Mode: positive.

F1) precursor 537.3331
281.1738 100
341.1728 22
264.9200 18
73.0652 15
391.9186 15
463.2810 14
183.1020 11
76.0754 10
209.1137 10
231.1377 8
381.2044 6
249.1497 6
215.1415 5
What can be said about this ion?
Small ions: 76.0754 C3H10NO+, 73.0652 C4H9O+. Retention 162 s.

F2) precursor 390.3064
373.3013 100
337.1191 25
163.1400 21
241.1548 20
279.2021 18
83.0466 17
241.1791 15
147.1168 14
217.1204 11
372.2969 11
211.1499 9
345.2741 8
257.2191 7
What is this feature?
Formula candidates: C21H44NO3S+, score 0.58. If right, neutral C21H43NO3S, [M+H]+. Under C21H44NO3S+: assigned ions: 241.1791 C14H25O3+, 211.1499 C13H23S+, 147.1168 C11H15+. Retention 177 s.

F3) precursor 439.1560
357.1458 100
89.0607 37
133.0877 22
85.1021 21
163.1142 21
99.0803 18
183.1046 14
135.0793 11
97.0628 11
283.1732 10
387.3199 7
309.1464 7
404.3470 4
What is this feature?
Formula candidates: C20H27N2O7S+, score 0.15. Small ions: 89.0607 C4H9O2+, 85.1021 C6H13+. Commonly read as 89.0607 (polyethylene glycol unit), though other structures fit. Retention 181 s.

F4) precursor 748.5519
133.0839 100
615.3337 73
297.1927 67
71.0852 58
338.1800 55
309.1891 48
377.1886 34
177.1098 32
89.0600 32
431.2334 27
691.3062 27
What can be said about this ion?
Ion formula probably C36H78NO14+. A better scan would help confirm this. Estimated probability 0.63. Retention 181 s.
Annotated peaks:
- 338.1800: C14H28NO8+
- 309.1891: C14H29O7+
- 297.1927: C16H27NO4+•
- 89.0600: C4H9O2+
- 71.0852: C5H11+

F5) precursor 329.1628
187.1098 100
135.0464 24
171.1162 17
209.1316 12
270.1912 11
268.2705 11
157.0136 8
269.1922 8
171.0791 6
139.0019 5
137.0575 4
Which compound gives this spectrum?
Formula candidates: C17H21N4O3+, score 0.13. Small ions: 171.1162 C13H15+. Retention 197 s.

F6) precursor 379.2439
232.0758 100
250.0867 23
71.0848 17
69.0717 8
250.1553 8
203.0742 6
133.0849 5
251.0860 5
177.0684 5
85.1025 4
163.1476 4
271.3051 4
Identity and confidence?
[M+NH4]+ of C24H27NO2; best candidate, uncertain: Octocrylene, CCCCC(CC)COC(=O)C(C#N)=C(c1ccccc1)c1ccccc1. Much of the strong signal is not assigned to this ion. Retention 217 s.

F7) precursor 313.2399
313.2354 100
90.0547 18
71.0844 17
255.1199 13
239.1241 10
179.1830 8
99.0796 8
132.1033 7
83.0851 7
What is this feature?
C18H33O4+; most likely C18H32O4 as [M+H]+. No structure assigned. Retention 230 s.

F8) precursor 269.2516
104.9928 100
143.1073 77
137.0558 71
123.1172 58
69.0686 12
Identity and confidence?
No annotation. Retention 231 s.

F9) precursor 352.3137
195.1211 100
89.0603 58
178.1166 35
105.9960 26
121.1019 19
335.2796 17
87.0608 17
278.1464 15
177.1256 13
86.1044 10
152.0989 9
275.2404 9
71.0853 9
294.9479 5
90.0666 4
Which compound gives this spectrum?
Small ions: 121.1019 C9H13+, 89.0603 C4H9O2+, 71.0853 C5H11+. Commonly read as 89.0603 (polyethylene glycol unit), though other structures fit. Retention 237 s.

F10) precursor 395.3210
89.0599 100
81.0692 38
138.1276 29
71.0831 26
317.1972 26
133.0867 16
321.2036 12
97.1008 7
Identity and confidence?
Small ions: 138.1276 C9H16N+, 133.0867 C6H13O3+, 97.1008 C7H13+, 89.0599 C4H9O2+, 81.0692 C6H9+. Commonly read as 133.0867 (polyethylene glycol unit), 89.0599 (polyethylene glycol unit), though other structures fit. Retention 259 s.

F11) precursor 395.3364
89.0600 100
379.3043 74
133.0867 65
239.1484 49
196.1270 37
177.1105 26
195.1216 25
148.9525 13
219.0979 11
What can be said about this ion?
Small ions: 133.0867 C6H13O3+, 89.0600 C4H9O2+. Commonly read as 133.0867 (polyethylene glycol unit), 89.0600 (polyethylene glycol unit), though other structures fit. Retention 308 s.

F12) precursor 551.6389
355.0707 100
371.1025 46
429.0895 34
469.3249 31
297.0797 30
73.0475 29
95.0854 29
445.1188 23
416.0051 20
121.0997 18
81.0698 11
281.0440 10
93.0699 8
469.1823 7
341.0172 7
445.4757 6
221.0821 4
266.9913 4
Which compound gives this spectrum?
Small ions: 95.0854 C7H11+, 93.0699 C7H9+, 81.0698 C6H9+. Retention 332 s.

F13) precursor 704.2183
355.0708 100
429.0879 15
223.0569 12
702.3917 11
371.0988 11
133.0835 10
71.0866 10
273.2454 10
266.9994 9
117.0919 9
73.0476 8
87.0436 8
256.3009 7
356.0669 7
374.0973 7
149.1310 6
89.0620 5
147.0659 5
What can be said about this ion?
Small ions: 117.0919 C6H13O2+, 87.0436 C4H7O2+. Retention 340 s.

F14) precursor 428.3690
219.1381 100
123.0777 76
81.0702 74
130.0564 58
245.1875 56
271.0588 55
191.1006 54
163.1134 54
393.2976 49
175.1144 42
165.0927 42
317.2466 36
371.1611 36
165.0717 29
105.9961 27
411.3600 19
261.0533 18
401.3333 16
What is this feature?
Small ions: 81.0702 C6H9+. Retention 343 s.

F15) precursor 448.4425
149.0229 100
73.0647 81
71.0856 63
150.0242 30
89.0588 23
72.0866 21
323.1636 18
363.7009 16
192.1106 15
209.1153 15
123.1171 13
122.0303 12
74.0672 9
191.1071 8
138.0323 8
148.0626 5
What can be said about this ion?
Ion formula probably C26H58NO4+. A better scan would help confirm this. Retention 348 s.

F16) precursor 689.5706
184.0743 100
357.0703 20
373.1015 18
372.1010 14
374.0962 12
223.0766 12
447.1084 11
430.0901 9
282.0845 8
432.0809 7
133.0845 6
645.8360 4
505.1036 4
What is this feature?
Formula candidates: C38H77N2O8+, score 0.18. Retention 360 s.

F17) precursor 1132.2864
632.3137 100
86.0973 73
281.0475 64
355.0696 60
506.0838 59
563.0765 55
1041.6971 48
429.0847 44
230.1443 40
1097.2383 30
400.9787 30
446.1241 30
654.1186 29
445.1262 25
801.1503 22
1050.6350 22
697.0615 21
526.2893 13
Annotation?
Precursor loses H2O + NH3 to 1097.2383. Small ions: 86.0973 C5H12N+. Commonly read as 86.0973 (leucine or isoleucine immonium), though other structures fit. Retention 380 s.

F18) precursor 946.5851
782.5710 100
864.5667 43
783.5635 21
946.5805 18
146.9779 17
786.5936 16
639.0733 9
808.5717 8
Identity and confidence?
Ion formula probably C50H86NNaO12P+. Estimated probability 0.63. Retention 391 s.
Chance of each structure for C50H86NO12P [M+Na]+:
- PC(DiMe(11,5)/PGE2), CCCCCc1oc(CCCCCCCCCCC(=O)OCC(COP(=O)([O-])OCC[N+](C)(C)C)OC(=O)CCCC=CCC2C(=O)CC(O)C2C=CC(O)CCCCC)c(C)c1C 14%
- other 86%
Annotated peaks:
- 946.5805: precursor
- 864.5667: C46H84NNaO10P+ loss of C4H2O2

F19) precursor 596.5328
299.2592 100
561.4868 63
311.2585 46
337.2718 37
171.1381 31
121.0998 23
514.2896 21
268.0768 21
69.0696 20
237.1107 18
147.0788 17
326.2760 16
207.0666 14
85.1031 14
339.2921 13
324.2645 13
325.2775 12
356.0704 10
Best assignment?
Ion formula probably C36H70NO5+. Estimated probability 0.58. Retention 398 s.
Annotated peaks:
- 561.4868: C36H65O4+ loss of H2O + NH3
- 337.2718: C21H37O3+
- 325.2775: C23H35N+•
- 311.2585: C19H35O3+
- 299.2592: C18H35O3+
- 237.1107: C13H17O4+
- 171.1381: C10H19O2+
- 69.0696: C5H9+

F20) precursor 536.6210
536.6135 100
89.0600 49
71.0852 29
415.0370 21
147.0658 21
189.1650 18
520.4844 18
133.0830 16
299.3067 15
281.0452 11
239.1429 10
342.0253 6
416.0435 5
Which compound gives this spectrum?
Small ions: 89.0600 C4H9O2+, 71.0852 C5H11+. Commonly read as 89.0600 (polyethylene glycol unit), though other structures fit. Retention 401 s.

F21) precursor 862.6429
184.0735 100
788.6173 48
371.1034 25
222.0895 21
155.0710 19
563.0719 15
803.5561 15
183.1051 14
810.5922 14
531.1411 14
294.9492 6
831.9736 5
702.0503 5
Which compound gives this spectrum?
Tentatively the lipid PC 42:6 (C50H88NO8P, [M+H]+). A better scan would help confirm this. Estimated probability 0.55. Retention 406 s.
Annotated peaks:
- 810.5922: C50H83O6P+•
- 803.5561: C47H80O8P+ loss of C3H9N
- 371.1034: C20H20O5P+
- 222.0895: C8H17NO4P+
- 184.0735: C5H15NO4P+
- 183.1051: C13H13N+•
- 155.0710: C8H11O3+

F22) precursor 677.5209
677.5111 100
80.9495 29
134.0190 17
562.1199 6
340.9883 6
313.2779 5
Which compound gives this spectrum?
Ion formula probably C42H70NaO5+. Another ion of the same compound would help confirm this. Retention 407 s.

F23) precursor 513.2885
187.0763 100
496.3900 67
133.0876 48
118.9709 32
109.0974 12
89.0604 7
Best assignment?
Ion formula probably C30H41O7+. Retention 414 s.

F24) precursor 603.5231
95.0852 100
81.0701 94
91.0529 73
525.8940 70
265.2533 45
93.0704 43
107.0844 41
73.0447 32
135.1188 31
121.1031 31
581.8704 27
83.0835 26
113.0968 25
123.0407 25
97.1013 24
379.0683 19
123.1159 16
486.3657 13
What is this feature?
Small ions: 113.0968 C7H13O+, 97.1013 C7H13+, 95.0852 C7H11+, 93.0704 C7H9+, 81.0701 C6H9+. Retention 416 s.

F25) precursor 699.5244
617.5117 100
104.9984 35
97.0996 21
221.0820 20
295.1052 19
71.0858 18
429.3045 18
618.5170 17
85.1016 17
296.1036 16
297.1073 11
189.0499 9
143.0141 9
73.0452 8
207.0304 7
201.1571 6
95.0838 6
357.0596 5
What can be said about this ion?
Small ions: 85.1016 C6H13+, 71.0858 C5H11+. Retention 418 s.

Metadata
Instrument: 6560 Q-TOF LC/MS
Study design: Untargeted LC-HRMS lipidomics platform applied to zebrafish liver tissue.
Run type: pooled QC
Study: Lipidomics of zebrafish liver tissues
Tags: lipidomics
Accession: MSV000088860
